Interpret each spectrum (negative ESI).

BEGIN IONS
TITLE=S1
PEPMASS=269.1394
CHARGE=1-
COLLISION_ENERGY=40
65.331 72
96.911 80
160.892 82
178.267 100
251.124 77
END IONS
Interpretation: The ion is C14H21O5-. This scan alone may not settle the call. Much of the strong signal is not assigned to this ion. RT = 10.1 min

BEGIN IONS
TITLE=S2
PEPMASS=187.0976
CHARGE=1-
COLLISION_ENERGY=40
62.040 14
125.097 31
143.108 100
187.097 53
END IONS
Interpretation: Ion C9H15O4-, likely [M-H]- of C9H16O4; structure open. RT = 10.2 min.
Annotated peaks: 125.097 = C8H13O- (CH2O3 lost) | 143.108 = C8H15O2- (CO2 lost) | 187.097 = C9H15O4- precursor
Ranked candidates for C9H16O4 [M-H]-: 6% 4-ethyl-2-methylhexanedioic acid, CCC(CC(=O)O)CC(C)C(=O)O | 5% 2,5-dimethylheptanedioic acid, CC(CCC(C)C(=O)O)CC(=O)O | 89% something else

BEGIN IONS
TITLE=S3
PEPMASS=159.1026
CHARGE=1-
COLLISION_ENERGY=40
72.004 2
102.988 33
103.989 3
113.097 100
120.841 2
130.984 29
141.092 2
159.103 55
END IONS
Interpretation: Ion formula probably C8H15O3-. RT = 10.2 min.
Annotated peaks: 113.097 = C7H13O- (CH2O2 lost) | 159.103 = C8H15O3- precursor

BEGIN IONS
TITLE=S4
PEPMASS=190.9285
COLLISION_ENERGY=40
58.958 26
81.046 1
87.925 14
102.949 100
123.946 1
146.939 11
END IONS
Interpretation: Reads as inorganic or metal-containing ion. RT = 10.2 min

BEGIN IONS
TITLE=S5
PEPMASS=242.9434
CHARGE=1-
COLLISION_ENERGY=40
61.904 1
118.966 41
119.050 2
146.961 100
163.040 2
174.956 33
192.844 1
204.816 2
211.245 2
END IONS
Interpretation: Reads as inorganic or metal-containing ion. RT = 10.2 min

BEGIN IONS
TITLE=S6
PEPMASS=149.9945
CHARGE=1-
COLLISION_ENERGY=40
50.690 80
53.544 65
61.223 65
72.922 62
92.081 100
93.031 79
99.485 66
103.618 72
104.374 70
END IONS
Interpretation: Reads as inorganic or metal-containing ion. This scan alone may not settle the call. RT = 10.2 min

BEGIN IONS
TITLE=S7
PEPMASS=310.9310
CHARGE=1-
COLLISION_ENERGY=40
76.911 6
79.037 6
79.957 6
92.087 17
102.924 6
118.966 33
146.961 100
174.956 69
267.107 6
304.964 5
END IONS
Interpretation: Reads as inorganic or metal-containing ion. RT = 10.2 min

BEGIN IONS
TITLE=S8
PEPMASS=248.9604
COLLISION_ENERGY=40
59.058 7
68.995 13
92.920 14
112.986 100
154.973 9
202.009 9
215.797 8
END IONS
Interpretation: Reads as inorganic or metal-containing ion. RT = 10.1 min

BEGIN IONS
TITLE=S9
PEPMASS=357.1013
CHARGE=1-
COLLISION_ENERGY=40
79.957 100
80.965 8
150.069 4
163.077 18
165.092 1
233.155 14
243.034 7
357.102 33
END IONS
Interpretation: [M-H]- of C16H22O7S; best candidate, uncertain: Cc1c(C)c2c(c(C)c1OS(=O)(=O)O)CCC(C)(CCC(=O)O)O2. RT = 10.0 min.
Annotated peaks: 80.965 = HO3S- | 163.077 = C10H11O2- | 233.155 = C15H21O2- | 243.034 = C10H11O5S- | 357.102 = C16H21O7S- precursor
Ranked candidates for C16H22O7S [M-H]-: 68% Cc1c(C)c2c(c(C)c1OS(=O)(=O)O)CCC(C)(CCC(=O)O)O2 | 9% Cc1c(C)c(OS(=O)(=O)O)c(C)c(CCC2(C)CCC(=O)O2)c1O | 23% something else

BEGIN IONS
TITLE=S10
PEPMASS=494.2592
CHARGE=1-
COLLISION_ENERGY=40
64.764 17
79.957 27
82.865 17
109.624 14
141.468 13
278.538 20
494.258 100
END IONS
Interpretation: The ion is C26H40NO6S-. This scan alone may not settle the call. RT = 10.2 min

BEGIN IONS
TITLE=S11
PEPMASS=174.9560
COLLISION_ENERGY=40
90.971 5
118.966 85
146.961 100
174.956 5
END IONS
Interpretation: Likely calcium adduct ion: CaC3H3O6-. RT = 10.3 min

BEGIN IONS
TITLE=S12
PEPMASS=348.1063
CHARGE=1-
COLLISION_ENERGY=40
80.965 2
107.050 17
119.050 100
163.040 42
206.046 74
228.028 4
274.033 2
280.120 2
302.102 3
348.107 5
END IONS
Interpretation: Likely CC(C)(C)OC(=O)NC(Cc1ccc(O)cc1)C(=O)O or a close isomer (C14H19NO5, [M-H+HCOONa]-). Likely class: Carboxylic acids and derivatives. This ion alone may not settle the call. RT = 10.0 min.
Annotated peaks: 107.050 = C7H7O- | 119.050 = C8H7O- | 163.040 = C9H7O3- | 206.046 = C10H8NO4- | 228.028 = C10H7NNaO4- | 348.107 = C15H19NNaO7- precursor

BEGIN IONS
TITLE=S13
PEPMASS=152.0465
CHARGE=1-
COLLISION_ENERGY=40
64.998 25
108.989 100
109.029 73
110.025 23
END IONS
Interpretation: Ion formula probably C6H6N3O2-. Much of the strong signal is not assigned to this ion. RT = 10.1 min

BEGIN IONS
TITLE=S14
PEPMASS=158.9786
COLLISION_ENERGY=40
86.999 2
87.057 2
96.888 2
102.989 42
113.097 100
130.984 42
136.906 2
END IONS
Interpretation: Likely magnesium adduct ion: MgC3H3O6-. The spectrum may be mixed. RT = 10.3 min

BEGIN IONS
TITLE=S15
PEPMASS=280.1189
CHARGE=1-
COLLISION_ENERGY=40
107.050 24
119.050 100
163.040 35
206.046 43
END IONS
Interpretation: Likely CC(C)(C)OC(=O)NC(Cc1ccc(O)cc1)C(=O)O or a close isomer (C14H19NO5, [M-H]-). Likely class: Carboxylic acids and derivatives. RT = 10.0 min.
Annotated peaks: 107.050 = C7H7O- | 119.050 = C8H7O- | 163.040 = C9H7O3- | 206.046 = C10H8NO4- (C4H10O lost)
Ranked candidates for C14H19NO5 [M-H]-: 38% CC(C)(C)OC(=O)NC(Cc1ccc(O)cc1)C(=O)O | 4% CC(C)(C)OC(=O)NC(Cc1cccc(O)c1)C(=O)O | 58% something else

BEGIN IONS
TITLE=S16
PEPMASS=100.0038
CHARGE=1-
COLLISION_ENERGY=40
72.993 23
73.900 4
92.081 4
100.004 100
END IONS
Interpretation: Ion formula probably C3H2NO3-. RT = 10.1 min.
Annotated peaks: 72.993 = C2HO3- (HCN lost) | 100.004 = C3H2NO3- precursor

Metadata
Source: Canis lupus familiaris
Mass spectrometer: Thermo Q Exactive Orbitrap
Material: serum
Sample: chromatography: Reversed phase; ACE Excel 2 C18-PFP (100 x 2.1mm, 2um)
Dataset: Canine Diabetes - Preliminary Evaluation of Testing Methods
